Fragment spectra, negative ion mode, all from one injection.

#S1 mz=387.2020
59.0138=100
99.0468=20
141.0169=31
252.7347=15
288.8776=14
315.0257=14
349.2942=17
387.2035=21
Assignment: Ion formula probably C19H31O8-. A better scan would help confirm this. The spectrum may be mixed. Retention 325 s. CE 30.

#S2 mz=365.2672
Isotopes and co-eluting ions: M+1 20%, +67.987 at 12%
54.0557=6
59.0138=8 <C2H3O2->
92.0525=7
170.0388=6
283.2641=100 <C18H35O2- loss of C2H3NaO2>
365.2679=16 <C20H38NaO4- precursor>
Assignment: Ion formula probably C20H38NaO4-. This ion alone may not settle the call. Retention 324 s. CE 30.

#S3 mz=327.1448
59.0139=100 <C2H3O2->
87.0087=87 <C3H3O3->
136.9961=57
180.1958=44
225.8009=52
Assignment: Ion formula probably C16H23O7-. A better scan would help confirm this. The spectrum may be mixed. Retention 324 s. CE 30.

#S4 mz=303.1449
59.0138=100 <C2H3O2->
87.0089=47 <C3H3O3->
103.0665=17
206.9263=18
Assignment: Composition C14H23O7-; not identified further. A better scan would help confirm this. The spectrum may be mixed. Retention 324 s. CE 30.

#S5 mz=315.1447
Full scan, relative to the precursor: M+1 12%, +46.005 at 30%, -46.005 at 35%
59.0138=100 <C2H3O2->
84.0724=14
87.0089=29 <C3H3O3->
217.0066=12
315.1450=39 <C15H23O7- precursor>
Assignment: Composition C15H23O7-; not identified further. A better scan would help confirm this. Retention 323 s. CE 30.

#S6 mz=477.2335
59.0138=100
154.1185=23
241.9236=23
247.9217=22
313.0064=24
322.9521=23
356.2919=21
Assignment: Ion formula probably C22H37O11-. A better scan would help confirm this. Some main peaks are unassigned, so the spectrum may be mixed. The spectrum may be mixed. Retention 325 s. CE 30.

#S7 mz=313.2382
57.9591=15
59.0138=100 <C2H3O2->
91.0220=48
172.2206=16
299.1321=17
313.2387=72 <C18H33O4- precursor>
Assignment: Ion formula probably C18H33O4-. The spectrum may be mixed. Retention 324 s. CE 30.

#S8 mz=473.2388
59.0140=100 <C2H3O2->
87.0091=39 <C3H3O3->
195.2271=30
348.1505=26
359.1367=26
Assignment: Ion formula probably C23H37O10-. A better scan would help confirm this. The spectrum may be mixed. Retention 324 s. CE 30.

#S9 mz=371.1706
59.0139=100 <C2H3O2->
63.9023=27
66.0449=33
87.0094=33 <C3H3O3->
113.0607=31 <C6H9O2->
243.8811=27
Assignment: Ion formula probably C18H27O8-. The spectrum may be mixed. Retention 324 s. CE 30.

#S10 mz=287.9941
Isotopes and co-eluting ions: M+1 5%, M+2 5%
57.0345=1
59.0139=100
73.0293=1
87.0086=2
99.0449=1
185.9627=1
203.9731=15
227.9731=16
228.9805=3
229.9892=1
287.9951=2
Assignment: Mass differences fit C2H4O2 to 227.9731. Ranked ion formulas (unconfirmed): C8H8N3O5P2- 0.70; C6H11NO8PS- 0.16. If right, neutral C8H9N3O5P2, [M-H]-. Assuming C8H8N3O5P2-: fragments: 227.9731 C6H4N3O3P2-, 203.9731 C4H4N3O3P2-, 59.0139 C2H3O2-. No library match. Retention 325 s. CE 30.

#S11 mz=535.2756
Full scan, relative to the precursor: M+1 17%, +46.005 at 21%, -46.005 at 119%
87.0087=99 <C3H3O3->
113.0600=100 <C6H9O2->
140.0317=84
Assignment: Ion formula probably C25H43O12-. This ion alone may not settle the call. Retention 324 s. CE 30.

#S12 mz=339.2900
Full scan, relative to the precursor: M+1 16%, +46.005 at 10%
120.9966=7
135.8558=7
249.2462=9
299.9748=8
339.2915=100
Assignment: Ion formula probably C21H39O3-. Retention 324 s. CE 30.

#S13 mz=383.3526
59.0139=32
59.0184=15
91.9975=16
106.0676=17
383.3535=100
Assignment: Ion formula probably C24H47O3-. The spectrum may be mixed. Retention 324 s. CE 30.

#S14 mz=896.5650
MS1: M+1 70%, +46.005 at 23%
168.0434=10 <C4H11NO4P->
257.1585=7
271.2066=8 <C19H27O->
274.2837=5
279.2325=14 <C18H31O2->
281.2482=100 <C18H33O2->
287.1672=7
315.1974=16 <C20H27O3->
Assignment: Likely formula C46H80NO10P ([M+CH3COO]-, ion C48H83NO12P-). A better scan would help confirm this. Retention 324 s. CE 30.
Ranked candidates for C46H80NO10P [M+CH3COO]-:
  CCCCCCCCC=CCCCCCCCC(=O)OCC(COP(=O)([O-])OCC[N+](C)(C)C)OC(=O)CCCC=CCC1C=CC(=O)C1C=CC(O)CCCCC, p=0.10
  CCCCCCC=CCCCCCCCCCC(=O)OC(COC(=O)CCCC=CCC1C=CC(=O)C1C=CC(O)CCCCC)COP(=O)([O-])OCC[N+](C)(C)C, p=0.05
  something else, p=0.85

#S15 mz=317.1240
57.0345=23 <C3H5O->
59.0138=100 <C2H3O2->
87.0087=38 <C3H3O3->
99.0452=57 <C5H7O2->
104.8828=13
113.0614=33 <C6H9O2->
143.0715=15 <C7H11O3->
160.1023=13
257.1425=16
313.2320=15
Assignment: Ion formula probably C14H21O8-. The spectrum may be mixed. Retention 325 s. CE 30.

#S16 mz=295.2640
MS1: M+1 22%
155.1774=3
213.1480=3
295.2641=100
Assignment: Ion formula probably C19H35O2-. A better scan would help confirm this. Retention 325 s. CE 30.

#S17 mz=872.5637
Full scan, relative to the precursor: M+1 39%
131.1624=15
263.1679=21 <C19H21N-•>
279.2333=53 <C18H31O2->
281.2491=100 <C18H33O2->
291.1965=68 <C18H27O3->
293.2132=37
501.6606=15
663.2984=18
Assignment: Ion formula probably C46H83NO12P-. Retention 325 s. CE 30.
Ranked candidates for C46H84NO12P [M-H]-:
  CCCCCCC=CCCCCCCCCCC(=O)OC(COC(=O)CCCC=CCC1C(O)CC(O)OC1C=CC(O)CCCCC)COP(=O)([O-])OCC[N+](C)(C)C, p=0.06
  CCCCCCC=CCCCCCCCCCC(=O)OCC(COP(=O)([O-])OCC[N+](C)(C)C)OC(=O)CCCCC(=O)CC1C(O)CC(O)C1C=CC(O)CCCCC, p=0.06
  CCCCCCC=CCCCCCCCCCC(=O)OC(COC(=O)CCCCC(=O)CC1C(O)CC(O)C1C=CC(O)CCCCC)COP(=O)([O-])OCC[N+](C)(C)C, p=0.04
  CCCCCCCCC=CCCCCCCCC(=O)OCC(COP(=O)([O-])OCC[N+](C)(C)C)OC(=O)CCCC=CCC1C(O)CC(O)OC1C=CC(O)CCCCC, p=0.04
  something else, p=0.80

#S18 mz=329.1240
59.0139=100 <C2H3O2->
87.0089=37 <C3H3O3->
97.9131=23
Assignment: Ion formula probably C15H21O8-. The spectrum may be mixed. Retention 324 s. CE 30.

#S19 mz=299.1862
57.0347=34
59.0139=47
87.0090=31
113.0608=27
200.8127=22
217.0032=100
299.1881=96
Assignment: No confident formula. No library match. The spectrum may be mixed. Retention 324 s. CE 30.

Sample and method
Sample origin: Caenorhabditis elegans
MS platform: Thermo Orbitrap ID-X Tribrid
Genotype: wild type
Material: whole worms (day 1 adults)
Medium: NGM plates with OP50, 51 mM NaCl
Time: day 1 adult
Method: negative mode lipidomics, C18
This injection: sample source: C.Elegans tissue
Data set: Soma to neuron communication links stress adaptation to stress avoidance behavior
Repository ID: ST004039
